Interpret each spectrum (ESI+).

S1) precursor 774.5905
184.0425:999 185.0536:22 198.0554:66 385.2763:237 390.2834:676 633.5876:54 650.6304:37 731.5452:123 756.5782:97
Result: Best ion formula, uncertain: C43H85NO8P+. A better scan would help confirm this. RT = 44.3 min

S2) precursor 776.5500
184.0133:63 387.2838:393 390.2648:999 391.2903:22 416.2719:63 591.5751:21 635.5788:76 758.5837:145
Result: Best ion formula, uncertain: C45H79NO7P+. Likely class: Glycerophospholipids. A better scan would help confirm this. RT = 44.4 min

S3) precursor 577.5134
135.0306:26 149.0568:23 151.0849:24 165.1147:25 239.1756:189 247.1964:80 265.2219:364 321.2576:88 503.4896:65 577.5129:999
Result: Composition C37H69O4+; not identified further. A better scan would help confirm this. RT = 44.6 min

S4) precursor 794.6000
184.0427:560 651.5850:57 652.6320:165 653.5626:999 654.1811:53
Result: A weak lead: PC O-38:5, C46H84NO7P, [M+H]+. A better scan would help confirm this. RT = 44.7 min

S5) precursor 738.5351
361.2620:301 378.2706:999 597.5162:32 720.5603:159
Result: Best ion formula, uncertain: C42H77NO7P+. A better scan would help confirm this. RT = 44.9 min

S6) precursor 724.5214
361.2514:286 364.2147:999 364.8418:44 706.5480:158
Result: Composition C41H75NO7P+; not identified further. Likely class: Glycerophospholipids. A better scan would help confirm this. RT = 45.1 min.
Peak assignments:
  361.2514 = C26H33O+

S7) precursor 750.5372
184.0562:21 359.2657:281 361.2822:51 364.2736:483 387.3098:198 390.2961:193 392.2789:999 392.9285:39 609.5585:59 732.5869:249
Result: Best ion formula, uncertain: C43H77NO7P+. RT = 45.3 min

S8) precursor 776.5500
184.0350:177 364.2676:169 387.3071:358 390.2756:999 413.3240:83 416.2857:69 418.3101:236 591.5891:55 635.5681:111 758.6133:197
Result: Best ion formula, uncertain: C45H79NO7P+. RT = 45.4 min.
Peak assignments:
  184.0350 = C4H11NO5P+
  390.2756 = C27H36NO+

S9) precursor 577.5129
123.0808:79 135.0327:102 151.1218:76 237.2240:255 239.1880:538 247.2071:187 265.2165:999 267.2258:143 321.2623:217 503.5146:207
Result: Best ion formula, uncertain: C37H69O4+. A better scan would help confirm this. RT = 45.6 min

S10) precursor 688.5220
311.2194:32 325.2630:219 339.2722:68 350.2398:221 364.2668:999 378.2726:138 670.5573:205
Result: Best ion formula, uncertain: C38H75NO7P+. RT = 45.8 min

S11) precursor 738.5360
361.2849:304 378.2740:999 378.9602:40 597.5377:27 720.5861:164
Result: Best ion formula, uncertain: C42H77NO7P+. Likely class: Glycerophospholipids. A better scan would help confirm this. RT = 45.9 min.
Peak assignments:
  378.2740 = C19H41NO4P+

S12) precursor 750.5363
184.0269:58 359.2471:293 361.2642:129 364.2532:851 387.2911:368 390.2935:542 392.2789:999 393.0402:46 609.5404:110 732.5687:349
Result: Composition C43H77NO7P+; not identified further. RT = 46.4 min

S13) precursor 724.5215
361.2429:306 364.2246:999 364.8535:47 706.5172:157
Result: Composition C41H75NO7P+; not identified further. Likely class: Glycerophospholipids. A better scan would help confirm this. RT = 47.3 min.
Peak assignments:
  364.2246 = C24H30NO2+

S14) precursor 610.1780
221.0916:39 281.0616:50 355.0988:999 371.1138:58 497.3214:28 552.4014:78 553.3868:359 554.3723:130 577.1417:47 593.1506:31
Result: Likely siloxane background ion. A better scan would help confirm this. RT = 47.3 min

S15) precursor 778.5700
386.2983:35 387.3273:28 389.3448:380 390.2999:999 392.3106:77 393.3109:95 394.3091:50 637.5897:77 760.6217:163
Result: Best ion formula, uncertain: C45H81NO7P+. A better scan would help confirm this. RT = 47.3 min.
Peak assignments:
  394.3091 = C27H40NO+
  637.5897 = C44H77O2+

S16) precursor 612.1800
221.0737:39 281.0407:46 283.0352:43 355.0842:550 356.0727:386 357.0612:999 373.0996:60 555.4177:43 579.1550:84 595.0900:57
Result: Likely siloxane background ion. A better scan would help confirm this. RT = 47.4 min

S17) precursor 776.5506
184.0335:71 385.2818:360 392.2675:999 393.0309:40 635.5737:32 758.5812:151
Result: Best ion formula, uncertain: C45H79NO7P+. A better scan would help confirm this. RT = 47.5 min

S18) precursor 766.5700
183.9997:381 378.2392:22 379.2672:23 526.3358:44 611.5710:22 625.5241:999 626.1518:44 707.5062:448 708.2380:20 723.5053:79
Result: Best ion formula, uncertain: C44H81NO7P+. A better scan would help confirm this. RT = 47.6 min

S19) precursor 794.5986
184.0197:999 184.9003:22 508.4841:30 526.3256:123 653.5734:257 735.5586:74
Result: Best ion formula, uncertain: C46H85NO7P+. A better scan would help confirm this. Some main peaks are unassigned, so the spectrum may be mixed. RT = 47.8 min

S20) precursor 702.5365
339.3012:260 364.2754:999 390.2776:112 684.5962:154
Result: Best ion formula, uncertain: C39H77NO7P+. RT = 47.9 min

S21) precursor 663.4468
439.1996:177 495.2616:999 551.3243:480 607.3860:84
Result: Likely Tris(2,4-di-tert-butylphenyl)phosphate, CC(C)(C)c1ccc(OP(=O)(Oc2ccc(C(C)(C)C)cc2C(C)(C)C)Oc2ccc(C(C)(C)C)cc2C(C)(C)C)c(C(C)(C)C)c1 or a close isomer (C42H63O4P, [M+H]+). Likely class: Organic phosphoric acids and derivatives. RT = 47.9 min.
Candidates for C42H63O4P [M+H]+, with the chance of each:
  Tris(2,4-di-tert-butylphenyl)phosphate, CC(C)(C)c1ccc(OP(=O)(Oc2ccc(C(C)(C)C)cc2C(C)(C)C)Oc2ccc(C(C)(C)C)cc2C(C)(C)C)c(C(C)(C)C)c1: 40%
  tris(3,5-ditert-butylphenyl) phosphate, CC(C)(C)c1cc(OP(=O)(Oc2cc(C(C)(C)C)cc(C(C)(C)C)c2)Oc2cc(C(C)(C)C)cc(C(C)(C)C)c2)cc(C(C)(C)C)c1: 4%
  other: 56%
Peak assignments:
  439.1996 = C26H32O4P+
  495.2616 = C30H40O4P+
  551.3243 = C34H48O4P+
  607.3860 = C38H56O4P+ (C4H8 lost)

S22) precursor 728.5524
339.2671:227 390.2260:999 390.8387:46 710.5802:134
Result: Composition C41H79NO7P+; not identified further. A better scan would help confirm this. RT = 48.1 min

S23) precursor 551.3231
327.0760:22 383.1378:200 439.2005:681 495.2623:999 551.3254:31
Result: Ion C34H48O4P+, likely [M+H]+ of C34H47O4P; structure open. RT = 48.3 min.
Candidates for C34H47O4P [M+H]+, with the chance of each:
  bis(2,4-ditert-butylphenyl) phenyl phosphate, CC(C)(C)c1ccc(OP(=O)(Oc2ccccc2)Oc2ccc(C(C)(C)C)cc2C(C)(C)C)c(C(C)(C)C)c1: 14%
  CC(C)(C)c1ccc(OP(=O)(Oc2ccc(C(C)(C)C)cc2)Oc2ccc(C(C)(C)C)cc2C(C)(C)C)cc1 (in silico): 3%
  other: 83%
Peak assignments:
  383.1378 = C22H24O4P+
  439.2005 = C26H32O4P+
  495.2623 = C30H40O4P+ (C4H8 lost)
  551.3254 = C34H48O4P+ (precursor)

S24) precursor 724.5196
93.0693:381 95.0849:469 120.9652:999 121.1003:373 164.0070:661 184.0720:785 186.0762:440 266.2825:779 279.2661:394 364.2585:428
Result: Best ion formula, uncertain: C41H75NO7P+. Likely class: Glycerophospholipids. RT = 48.4 min.
Peak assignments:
  93.0693 = C7H9+
  95.0849 = C7H11+
  121.1003 = C9H13+
  184.0720 = C5H15NO4P+
  266.2825 = C18H36N+
  279.2661 = C19H35O+
  364.2585 = C18H39NO4P+

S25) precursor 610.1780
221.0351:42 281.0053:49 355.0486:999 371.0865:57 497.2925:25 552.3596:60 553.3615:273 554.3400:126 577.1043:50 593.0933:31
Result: Likely siloxane background ion. A better scan would help confirm this. RT = 48.4 min

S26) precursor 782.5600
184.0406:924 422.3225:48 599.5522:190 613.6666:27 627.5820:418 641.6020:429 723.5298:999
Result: A weak lead: PC 36:4, C44H80NO8P, [M+H]+. A better scan would help confirm this. RT = 48.6 min.
Peak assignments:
  422.3225 = C25H44NO4+
  723.5298 = C42H76O7P+ (C2H5NO lost)

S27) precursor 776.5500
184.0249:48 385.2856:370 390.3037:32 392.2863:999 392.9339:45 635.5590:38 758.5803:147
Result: Best ion formula, uncertain: C45H79NO7P+. A better scan would help confirm this. RT = 48.6 min

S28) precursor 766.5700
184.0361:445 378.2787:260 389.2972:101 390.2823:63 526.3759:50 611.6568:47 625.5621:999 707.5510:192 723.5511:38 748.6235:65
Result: Best ion formula, uncertain: C44H81NO7P+. Likely class: Glycerophospholipids. A better scan would help confirm this. RT = 48.7 min.
Peak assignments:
  184.0361 = C4H11NO5P+
  625.5621 = C39H78O3P+

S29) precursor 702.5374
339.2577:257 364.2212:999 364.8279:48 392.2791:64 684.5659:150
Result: Composition C39H77NO7P+; not identified further. Likely class: Glycerophospholipids. A better scan would help confirm this. RT = 48.9 min.
Peak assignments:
  364.2212 = C17H35NO5P+

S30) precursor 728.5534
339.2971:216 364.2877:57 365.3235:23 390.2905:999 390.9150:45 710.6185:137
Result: A weak lead: PE 36:1, C41H80NO8P, [M+H-H2O]+. RT = 49.1 min

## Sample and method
Source: Homo sapiens
Instrument: LTQ Orbitrap Velos
Study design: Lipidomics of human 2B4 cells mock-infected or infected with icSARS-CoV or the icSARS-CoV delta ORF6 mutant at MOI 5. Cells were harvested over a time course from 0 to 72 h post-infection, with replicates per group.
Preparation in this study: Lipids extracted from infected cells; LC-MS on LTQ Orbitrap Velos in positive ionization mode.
Sample: material: cells; treatment: icSARS-CoV infection; time: 24 h post-infection; strain: 2B4; dose: MOI 5; method: lipidomics, positive ionization, LTQ Orbitrap Velos
Project: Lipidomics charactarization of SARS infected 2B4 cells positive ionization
Keywords: proteomics
